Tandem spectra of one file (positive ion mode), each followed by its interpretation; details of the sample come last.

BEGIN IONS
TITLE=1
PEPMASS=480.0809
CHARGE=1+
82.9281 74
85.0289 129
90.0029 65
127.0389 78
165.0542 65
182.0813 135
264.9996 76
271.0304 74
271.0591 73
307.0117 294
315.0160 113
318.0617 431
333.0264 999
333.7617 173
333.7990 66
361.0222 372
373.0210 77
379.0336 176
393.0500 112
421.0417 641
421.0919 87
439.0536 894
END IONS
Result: Probably not a sample metabolite as such: iron adduct ion, FeC16H26NO12+. Confidence 0.57. tR 115 s.

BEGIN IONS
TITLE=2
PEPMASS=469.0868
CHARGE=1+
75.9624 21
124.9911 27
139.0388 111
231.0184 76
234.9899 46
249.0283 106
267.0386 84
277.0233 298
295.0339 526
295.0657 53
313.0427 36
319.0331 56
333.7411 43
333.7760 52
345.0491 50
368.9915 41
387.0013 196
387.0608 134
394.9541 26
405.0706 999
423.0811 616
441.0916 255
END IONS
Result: Candidate ion formulas, none certain: C16H22ClN2O12+ (89% of fragment height). Neutral losses: CO to 441.0916, CH2O2 to 423.0811, CH2O2 + H2O to 405.0706. tR 120 s.

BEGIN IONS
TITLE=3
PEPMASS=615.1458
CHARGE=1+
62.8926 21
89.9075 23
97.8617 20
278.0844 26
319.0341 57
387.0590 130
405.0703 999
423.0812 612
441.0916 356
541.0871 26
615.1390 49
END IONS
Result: Candidate ion formulas, none certain: C26H28N2NaO14+ (85% of fragment height). tR 121 s.

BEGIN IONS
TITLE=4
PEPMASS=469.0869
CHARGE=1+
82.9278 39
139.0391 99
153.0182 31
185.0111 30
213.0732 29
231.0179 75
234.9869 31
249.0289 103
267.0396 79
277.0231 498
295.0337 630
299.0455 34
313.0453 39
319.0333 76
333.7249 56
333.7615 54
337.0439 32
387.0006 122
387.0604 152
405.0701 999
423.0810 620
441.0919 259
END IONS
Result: Candidate ion formulas, none certain: C16H22ClN2O12+ (89% of fragment height); C20H18N2NaO10+ (89% of fragment height). Neutral losses: CO to 441.0919, CH2O2 to 423.0810, CH2O2 + H2O to 405.0701. tR 121 s.

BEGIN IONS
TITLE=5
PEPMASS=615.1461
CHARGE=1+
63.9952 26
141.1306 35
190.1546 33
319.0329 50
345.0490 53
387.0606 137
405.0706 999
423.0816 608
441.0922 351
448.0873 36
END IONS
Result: Candidate ion formulas, none certain: C28H27N2O14+ (91% of fragment height). tR 122 s.

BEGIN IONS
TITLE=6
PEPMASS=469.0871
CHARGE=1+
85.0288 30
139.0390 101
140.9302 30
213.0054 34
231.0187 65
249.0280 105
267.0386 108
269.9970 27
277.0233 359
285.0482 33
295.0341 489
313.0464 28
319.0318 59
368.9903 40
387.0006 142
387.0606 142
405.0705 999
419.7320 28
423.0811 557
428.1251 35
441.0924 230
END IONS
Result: Neutral losses: CO to 441.0924, CH2O2 to 423.0811, CH2O2 + H2O to 405.0705. tR 122 s.

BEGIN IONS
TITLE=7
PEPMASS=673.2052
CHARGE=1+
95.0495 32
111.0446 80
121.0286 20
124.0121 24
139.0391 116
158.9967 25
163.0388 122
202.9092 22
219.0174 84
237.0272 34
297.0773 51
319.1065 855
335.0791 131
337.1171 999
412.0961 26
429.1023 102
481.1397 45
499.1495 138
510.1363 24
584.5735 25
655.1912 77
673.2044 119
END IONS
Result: Candidate ion formulas, none certain: C35H33N2O12+ (93% of fragment height). By mass alone: 111.0446 C6H7O2+. tR 197 s.

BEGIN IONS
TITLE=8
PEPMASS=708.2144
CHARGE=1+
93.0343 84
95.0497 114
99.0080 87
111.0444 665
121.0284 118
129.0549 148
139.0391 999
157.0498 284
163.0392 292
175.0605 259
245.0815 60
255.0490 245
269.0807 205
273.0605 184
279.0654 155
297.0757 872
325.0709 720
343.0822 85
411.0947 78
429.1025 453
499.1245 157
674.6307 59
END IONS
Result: Best ion formula, uncertain: C32H38NO17+. Another ion of the same compound would help confirm this. Confidence 0.88. tR 211 s.
Fragment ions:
93.0343: C6H5O+
95.0497: C6H7O+
99.0080: C4H3O3+
111.0444: C6H7O2+
121.0284: C7H5O2+
129.0549: C6H9O3+
139.0391: C7H7O3+
157.0498: C7H9O4+
163.0392: C9H7O3+
175.0605: C7H11O5+
245.0815: C14H13O4+
269.0807: C16H13O4+
273.0605: C11H13O8+
279.0654: C17H11O4+
297.0757: C17H13O5+
325.0709: C18H13O6+
343.0822: C18H15O7+
411.0947: C18H19O11+
429.1025: C18H21O12+
499.1245: C25H23O11+

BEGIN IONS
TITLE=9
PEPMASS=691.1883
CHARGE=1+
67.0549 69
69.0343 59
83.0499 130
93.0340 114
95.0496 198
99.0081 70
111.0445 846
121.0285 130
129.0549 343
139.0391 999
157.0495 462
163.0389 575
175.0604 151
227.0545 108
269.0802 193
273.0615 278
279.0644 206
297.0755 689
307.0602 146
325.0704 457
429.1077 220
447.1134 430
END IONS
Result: Likely formula C32H34O17 ([M+H]+, ion C32H35O17+). Confidence 0.74. tR 211 s.
Fragment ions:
67.0549: C5H7+
69.0343: C4H5O+
83.0499: C5H7O+
93.0340: C6H5O+
95.0496: C6H7O+
99.0081: C4H3O3+
111.0445: C6H7O2+
121.0285: C7H5O2+
129.0549: C6H9O3+
139.0391: C7H7O3+
157.0495: C7H9O4+
163.0389: C9H7O3+
175.0604: C7H11O5+
273.0615: C11H13O8+
297.0755: C17H13O5+
307.0602: C18H11O5+
325.0704: C18H13O6+
447.1134: C18H23O13+

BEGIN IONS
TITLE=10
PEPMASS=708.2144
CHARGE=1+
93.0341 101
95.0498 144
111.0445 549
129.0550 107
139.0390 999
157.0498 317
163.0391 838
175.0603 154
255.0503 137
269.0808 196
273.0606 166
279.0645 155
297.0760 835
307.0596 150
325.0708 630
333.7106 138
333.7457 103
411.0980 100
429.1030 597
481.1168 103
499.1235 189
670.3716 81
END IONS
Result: Best ion formula, uncertain: C32H38NO17+. Another ion of the same compound would help confirm this. Confidence 0.87. tR 212 s.
Fragment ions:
93.0341: C6H5O+
95.0498: C6H7O+
111.0445: C6H7O2+
129.0550: C6H9O3+
139.0390: C7H7O3+
157.0498: C7H9O4+
163.0391: C9H7O3+
175.0603: C7H11O5+
255.0503: C11H11O7+
269.0808: C16H13O4+
273.0606: C11H13O8+
297.0760: C17H13O5+
325.0708: C18H13O6+
411.0980: C11H23O16+
429.1030: C18H21O12+
499.1235: C25H23O11+

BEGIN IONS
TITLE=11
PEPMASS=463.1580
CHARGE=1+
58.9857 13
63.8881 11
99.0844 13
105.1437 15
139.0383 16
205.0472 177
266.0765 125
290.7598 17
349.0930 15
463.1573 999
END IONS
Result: Best ion formula, uncertain: C21H28NaO10+. Confidence 0.74. tR 213 s.
Fragment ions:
205.0472: C9H10NaO4+
266.0765: C11H15NaO6+•
349.0930: C17H17O8+ (C4H11NaO2 lost)
463.1573: C21H28NaO10+ precursor

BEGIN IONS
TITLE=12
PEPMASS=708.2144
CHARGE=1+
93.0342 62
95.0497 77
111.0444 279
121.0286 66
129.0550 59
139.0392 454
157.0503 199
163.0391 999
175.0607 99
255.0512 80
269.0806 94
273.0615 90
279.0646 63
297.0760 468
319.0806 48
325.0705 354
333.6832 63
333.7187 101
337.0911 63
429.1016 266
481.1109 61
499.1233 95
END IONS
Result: Best ion formula, uncertain: C32H38NO17+. Another ion of the same compound would help confirm this. Confidence 0.88. tR 213 s.
Fragment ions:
93.0342: C6H5O+
95.0497: C6H7O+
111.0444: C6H7O2+
121.0286: C7H5O2+
129.0550: C6H9O3+
139.0392: C7H7O3+
157.0503: C7H9O4+
163.0391: C9H7O3+
175.0607: C7H11O5+
255.0512: C11H11O7+
269.0806: C16H13O4+
273.0615: C11H13O8+
297.0760: C17H13O5+
325.0705: C18H13O6+
499.1233: C25H23O11+

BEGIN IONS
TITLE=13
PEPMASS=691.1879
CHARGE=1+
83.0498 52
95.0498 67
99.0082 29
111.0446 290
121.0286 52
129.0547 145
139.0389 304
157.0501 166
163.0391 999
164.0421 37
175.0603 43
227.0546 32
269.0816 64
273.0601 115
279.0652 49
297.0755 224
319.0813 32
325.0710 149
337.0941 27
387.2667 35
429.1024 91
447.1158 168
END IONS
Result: Likely formula C32H34O17 ([M+H]+, ion C32H35O17+). Confidence 0.74. tR 214 s.
Fragment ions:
83.0498: C5H7O+
95.0498: C6H7O+
111.0446: C6H7O2+
121.0286: C7H5O2+
129.0547: C6H9O3+
139.0389: C7H7O3+
157.0501: C7H9O4+
163.0391: C9H7O3+
175.0603: C7H11O5+
269.0816: C16H13O4+
279.0652: C17H11O4+
297.0755: C17H13O5+
325.0710: C18H13O6+
429.1024: C18H21O12+
447.1158: C18H23O13+

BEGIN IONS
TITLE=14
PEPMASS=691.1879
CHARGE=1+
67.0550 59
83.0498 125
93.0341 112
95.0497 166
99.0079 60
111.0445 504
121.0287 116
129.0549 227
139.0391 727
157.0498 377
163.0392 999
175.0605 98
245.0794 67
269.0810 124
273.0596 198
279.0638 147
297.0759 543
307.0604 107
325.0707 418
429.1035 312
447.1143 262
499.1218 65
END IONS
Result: Likely formula C32H34O17 ([M+H]+, ion C32H35O17+). Confidence 0.75. tR 215 s.
Fragment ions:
67.0550: C5H7+
83.0498: C5H7O+
93.0341: C6H5O+
95.0497: C6H7O+
99.0079: C4H3O3+
111.0445: C6H7O2+
121.0287: C7H5O2+
129.0549: C6H9O3+
139.0391: C7H7O3+
157.0498: C7H9O4+
163.0392: C9H7O3+
175.0605: C7H11O5+
269.0810: C16H13O4+
297.0759: C17H13O5+
307.0604: C18H11O5+
325.0707: C18H13O6+
429.1035: C18H21O12+
447.1143: C18H23O13+

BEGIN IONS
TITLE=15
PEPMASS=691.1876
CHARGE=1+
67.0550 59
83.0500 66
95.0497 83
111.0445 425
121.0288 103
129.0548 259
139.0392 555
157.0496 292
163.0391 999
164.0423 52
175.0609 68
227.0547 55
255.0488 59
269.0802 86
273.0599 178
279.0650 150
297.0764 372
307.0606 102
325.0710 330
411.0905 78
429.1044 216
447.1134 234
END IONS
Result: Likely formula C32H34O17 ([M+H]+, ion C32H35O17+). Confidence 0.75. tR 216 s.
Fragment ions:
67.0550: C5H7+
83.0500: C5H7O+
95.0497: C6H7O+
111.0445: C6H7O2+
121.0288: C7H5O2+
129.0548: C6H9O3+
139.0392: C7H7O3+
157.0496: C7H9O4+
163.0391: C9H7O3+
175.0609: C7H11O5+
227.0547: C10H11O6+
279.0650: C17H11O4+
297.0764: C17H13O5+
307.0606: C18H11O5+
325.0710: C18H13O6+
429.1044: C18H21O12+
447.1134: C18H23O13+

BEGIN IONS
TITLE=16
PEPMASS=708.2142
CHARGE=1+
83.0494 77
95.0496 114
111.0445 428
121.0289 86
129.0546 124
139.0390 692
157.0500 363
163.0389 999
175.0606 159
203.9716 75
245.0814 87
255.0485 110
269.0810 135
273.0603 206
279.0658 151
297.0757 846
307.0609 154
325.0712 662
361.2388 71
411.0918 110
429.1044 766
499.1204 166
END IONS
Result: Best ion formula, uncertain: C32H38NO17+. Another ion of the same compound would help confirm this. Confidence 0.88. tR 216 s.
Fragment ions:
83.0494: C5H7O+
95.0496: C6H7O+
111.0445: C6H7O2+
121.0289: C7H5O2+
129.0546: C6H9O3+
139.0390: C7H7O3+
157.0500: C7H9O4+
163.0389: C9H7O3+
175.0606: C7H11O5+
245.0814: C14H13O4+
269.0810: C16H13O4+
273.0603: C11H13O8+
279.0658: C17H11O4+
297.0757: C17H13O5+
307.0609: C18H11O5+
325.0712: C18H13O6+
361.2388: C22H33O4+
411.0918: C18H19O11+
429.1044: C18H21O12+
499.1204: C17H25NO16+•

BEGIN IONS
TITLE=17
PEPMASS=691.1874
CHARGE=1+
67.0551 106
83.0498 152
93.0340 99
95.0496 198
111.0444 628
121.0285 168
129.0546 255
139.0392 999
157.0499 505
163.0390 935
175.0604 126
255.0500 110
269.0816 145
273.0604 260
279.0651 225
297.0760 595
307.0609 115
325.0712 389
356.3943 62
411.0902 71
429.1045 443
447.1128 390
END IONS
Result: Likely formula C32H34O17 ([M+H]+, ion C32H35O17+). Confidence 0.75. tR 218 s.
Fragment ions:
67.0551: C5H7+
83.0498: C5H7O+
93.0340: C6H5O+
95.0496: C6H7O+
111.0444: C6H7O2+
121.0285: C7H5O2+
129.0546: C6H9O3+
139.0392: C7H7O3+
157.0499: C7H9O4+
163.0390: C9H7O3+
175.0604: C7H11O5+
255.0500: C11H11O7+
269.0816: C16H13O4+
273.0604: C11H13O8+
279.0651: C17H11O4+
297.0760: C17H13O5+
307.0609: C18H11O5+
325.0712: C18H13O6+
429.1045: C18H21O12+
447.1128: C18H23O13+

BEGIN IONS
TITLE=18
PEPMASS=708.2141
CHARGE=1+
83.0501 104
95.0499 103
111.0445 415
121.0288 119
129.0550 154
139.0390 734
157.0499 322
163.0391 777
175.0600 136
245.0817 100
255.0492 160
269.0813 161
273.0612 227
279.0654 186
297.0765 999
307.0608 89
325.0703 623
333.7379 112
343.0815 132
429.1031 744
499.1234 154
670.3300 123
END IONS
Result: Best ion formula, uncertain: C32H38NO17+. Another ion of the same compound would help confirm this. Confidence 0.84. tR 218 s.
Fragment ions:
83.0501: C5H7O+
95.0499: C6H7O+
111.0445: C6H7O2+
121.0288: C7H5O2+
129.0550: C6H9O3+
139.0390: C7H7O3+
157.0499: C7H9O4+
163.0391: C9H7O3+
175.0600: C7H11O5+
245.0817: C14H13O4+
269.0813: C16H13O4+
273.0612: C11H13O8+
279.0654: C17H11O4+
297.0765: C17H13O5+
307.0608: C18H11O5+
325.0703: C18H13O6+
343.0815: C18H15O7+
429.1031: C18H21O12+
499.1234: C25H23O11+

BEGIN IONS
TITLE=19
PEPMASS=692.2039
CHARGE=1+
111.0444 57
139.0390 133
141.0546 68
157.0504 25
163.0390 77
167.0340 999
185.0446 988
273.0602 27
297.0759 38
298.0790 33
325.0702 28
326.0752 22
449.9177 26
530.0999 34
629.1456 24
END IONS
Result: Likely formula C28H34O19 ([M+NH4]+, ion C28H38NO19+). Class: Tannins. Confidence 0.85. tR 224 s.
Fragment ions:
111.0444: C6H7O2+
139.0390: C7H7O3+
141.0546: C7H9O3+
163.0390: C9H7O3+
167.0340: C8H7O4+
185.0446: C8H9O5+

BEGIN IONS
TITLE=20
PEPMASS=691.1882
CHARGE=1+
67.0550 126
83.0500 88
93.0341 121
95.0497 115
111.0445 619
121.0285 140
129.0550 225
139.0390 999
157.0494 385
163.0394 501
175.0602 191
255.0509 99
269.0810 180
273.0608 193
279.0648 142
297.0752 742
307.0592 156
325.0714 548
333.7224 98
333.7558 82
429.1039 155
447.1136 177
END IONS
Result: Likely formula C32H34O17 ([M+H]+, ion C32H35O17+). Confidence 0.74. tR 226 s.
Fragment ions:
67.0550: C5H7+
83.0500: C5H7O+
93.0341: C6H5O+
95.0497: C6H7O+
111.0445: C6H7O2+
121.0285: C7H5O2+
129.0550: C6H9O3+
139.0390: C7H7O3+
157.0494: C7H9O4+
163.0394: C9H7O3+
175.0602: C7H11O5+
255.0509: C11H11O7+
269.0810: C16H13O4+
273.0608: C11H13O8+
279.0648: C17H11O4+
325.0714: C18H13O6+
429.1039: C18H21O12+
447.1136: C18H23O13+

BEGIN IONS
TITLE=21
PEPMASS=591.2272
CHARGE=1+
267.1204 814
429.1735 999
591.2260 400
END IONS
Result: Best ion formula, uncertain: C24H40NaO15+. Confidence 0.78. tR 236 s.
Fragment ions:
267.1204: C12H20NaO5+
429.1735: C18H30NaO10+ (C6H10O5 lost)
591.2260: C24H40NaO15+ precursor

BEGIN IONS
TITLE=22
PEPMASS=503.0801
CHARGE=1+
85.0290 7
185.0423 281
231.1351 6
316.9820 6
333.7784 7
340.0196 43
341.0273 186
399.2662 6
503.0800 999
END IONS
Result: [M+Na]+ of C21H20O13; a weak lead is Myricetin-3-O-galactoside, O=c1c(OC2OC(CO)C(O)C(O)C2O)c(-c2cc(O)c(O)c(O)c2)oc2cc(O)cc(O)c12 or something close to it. Class: Flavonoids. Confidence 0.65. tR 252 s.
Candidates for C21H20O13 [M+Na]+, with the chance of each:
Myricetin-3-O-galactoside, O=c1c(OC2OC(CO)C(O)C(O)C2O)c(-c2cc(O)c(O)c(O)c2)oc2cc(O)cc(O)c12 (65%)
none of these (35%)
Fragment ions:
185.0423: C6H10NaO5+
340.0196: C15H9NaO8+•
341.0273: C15H10NaO8+ (C6H10O5 lost)
503.0800: C21H20NaO13+ precursor

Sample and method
Organism or sample type: Hamamelis vernalis
Acquired on: Orbitrap Fusion
Setting: botanical garden, adult live plants
Material: leaf
Title: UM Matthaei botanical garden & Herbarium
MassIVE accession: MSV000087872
